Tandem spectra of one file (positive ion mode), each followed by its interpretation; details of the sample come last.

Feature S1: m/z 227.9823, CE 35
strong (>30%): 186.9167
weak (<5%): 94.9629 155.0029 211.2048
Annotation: Reads as inorganic or metal-containing ion. (p = 0.65). Observed at 3200 s.

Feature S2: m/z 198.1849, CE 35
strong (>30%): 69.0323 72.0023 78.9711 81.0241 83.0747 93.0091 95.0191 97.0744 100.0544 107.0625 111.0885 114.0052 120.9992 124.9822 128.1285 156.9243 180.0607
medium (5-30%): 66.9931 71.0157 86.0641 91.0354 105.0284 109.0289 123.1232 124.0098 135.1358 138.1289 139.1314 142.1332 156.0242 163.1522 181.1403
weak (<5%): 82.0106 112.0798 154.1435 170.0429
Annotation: Low-mass fragments fit 142.1332 C7H16N3+. The spectrum may be mixed. Observed at 3217 s.

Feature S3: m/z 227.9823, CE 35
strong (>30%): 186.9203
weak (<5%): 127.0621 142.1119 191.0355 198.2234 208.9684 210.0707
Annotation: Reads as inorganic or metal-containing ion. (p = 0.80). Observed at 3226 s.

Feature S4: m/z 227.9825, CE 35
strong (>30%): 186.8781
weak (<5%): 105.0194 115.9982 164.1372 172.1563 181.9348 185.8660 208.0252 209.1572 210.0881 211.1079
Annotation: Reads as inorganic or metal-containing ion. This scan alone may not settle the call. (p = 0.78). Observed at 3229 s.

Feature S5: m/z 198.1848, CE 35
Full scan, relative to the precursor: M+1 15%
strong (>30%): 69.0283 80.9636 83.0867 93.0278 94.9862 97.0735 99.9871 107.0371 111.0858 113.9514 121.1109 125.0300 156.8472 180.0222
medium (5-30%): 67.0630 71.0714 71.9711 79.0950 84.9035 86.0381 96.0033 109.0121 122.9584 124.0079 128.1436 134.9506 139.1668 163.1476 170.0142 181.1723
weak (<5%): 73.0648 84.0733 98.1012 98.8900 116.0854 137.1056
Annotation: Ion formula probably C12H24NO+. Some main peaks are unassigned, so the spectrum may be mixed. Observed at 3239 s.

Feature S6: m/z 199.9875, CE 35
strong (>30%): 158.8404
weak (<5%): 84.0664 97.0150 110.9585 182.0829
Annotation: Reads as inorganic or metal-containing ion. (p = 0.65). Observed at 3255 s.

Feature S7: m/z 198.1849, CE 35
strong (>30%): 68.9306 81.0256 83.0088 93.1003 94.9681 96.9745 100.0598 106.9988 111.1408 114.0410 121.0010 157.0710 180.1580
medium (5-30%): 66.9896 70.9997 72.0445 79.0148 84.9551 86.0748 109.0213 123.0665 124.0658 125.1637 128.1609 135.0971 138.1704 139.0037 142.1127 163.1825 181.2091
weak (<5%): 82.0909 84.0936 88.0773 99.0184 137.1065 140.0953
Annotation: Low-mass fragments fit 72.0445 C3H6NO+. Observed at 3268 s.

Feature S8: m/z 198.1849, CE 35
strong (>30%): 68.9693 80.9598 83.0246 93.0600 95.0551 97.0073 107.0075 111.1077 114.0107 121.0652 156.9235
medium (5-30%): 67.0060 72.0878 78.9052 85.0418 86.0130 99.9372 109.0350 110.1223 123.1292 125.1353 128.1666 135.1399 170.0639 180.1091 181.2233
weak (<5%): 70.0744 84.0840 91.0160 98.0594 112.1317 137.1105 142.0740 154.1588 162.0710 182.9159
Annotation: Ion formula probably C12H24NO+. Some main peaks are unassigned, so the spectrum may be mixed. Observed at 3270 s.

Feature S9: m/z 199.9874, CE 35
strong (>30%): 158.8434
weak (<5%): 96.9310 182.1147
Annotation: Reads as inorganic or metal-containing ion. This scan alone may not settle the call. (p = 0.78). Observed at 3278 s.

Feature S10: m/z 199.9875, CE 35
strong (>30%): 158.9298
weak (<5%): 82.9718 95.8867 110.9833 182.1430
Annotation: Reads as inorganic or metal-containing ion. This scan alone may not settle the call. (p = 0.78) The spectrum may be mixed. Observed at 3279 s.

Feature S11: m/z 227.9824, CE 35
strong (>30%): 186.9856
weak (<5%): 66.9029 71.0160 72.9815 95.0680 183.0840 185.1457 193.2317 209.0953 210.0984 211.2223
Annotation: Reads as inorganic or metal-containing ion. (p = 0.80). Observed at 3280 s.

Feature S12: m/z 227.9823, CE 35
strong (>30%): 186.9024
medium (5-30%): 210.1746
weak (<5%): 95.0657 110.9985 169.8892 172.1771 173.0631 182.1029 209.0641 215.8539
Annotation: Reads as inorganic or metal-containing ion. This scan alone may not settle the call. (p = 0.78). Observed at 3281 s.

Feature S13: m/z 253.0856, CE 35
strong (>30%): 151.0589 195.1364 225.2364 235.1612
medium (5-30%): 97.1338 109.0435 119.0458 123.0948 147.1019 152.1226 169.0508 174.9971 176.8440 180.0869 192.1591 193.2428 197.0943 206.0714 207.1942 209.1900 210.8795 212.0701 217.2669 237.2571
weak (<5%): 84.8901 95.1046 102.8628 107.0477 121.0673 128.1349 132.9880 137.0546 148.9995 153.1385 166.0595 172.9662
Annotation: Low-mass fragments fit 147.1019 C7H15O3+. Observed at 3289 s.

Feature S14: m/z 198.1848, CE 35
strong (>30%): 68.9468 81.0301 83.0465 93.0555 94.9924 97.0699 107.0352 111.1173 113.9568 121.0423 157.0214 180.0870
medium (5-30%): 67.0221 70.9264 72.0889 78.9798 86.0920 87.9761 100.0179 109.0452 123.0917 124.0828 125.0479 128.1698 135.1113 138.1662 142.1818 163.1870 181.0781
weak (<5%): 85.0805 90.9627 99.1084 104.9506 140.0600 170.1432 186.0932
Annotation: Ion formula probably C12H24NO+. Some main peaks are unassigned, so the spectrum may be mixed. Observed at 3291 s.

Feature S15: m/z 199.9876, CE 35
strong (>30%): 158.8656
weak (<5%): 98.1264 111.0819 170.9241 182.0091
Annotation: Reads as inorganic or metal-containing ion. This scan alone may not settle the call. (p = 0.78). Observed at 3303 s.

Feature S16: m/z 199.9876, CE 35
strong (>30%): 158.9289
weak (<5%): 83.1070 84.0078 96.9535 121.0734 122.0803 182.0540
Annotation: Reads as inorganic or metal-containing ion. This scan alone may not settle the call. (p = 0.78) The spectrum may be mixed. Observed at 3304 s.

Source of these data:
MS platform: LTQ-FT (Thermo Fisher Scientific)
Run details: blank or medium control
Data set: LC-MS analysis of parsley
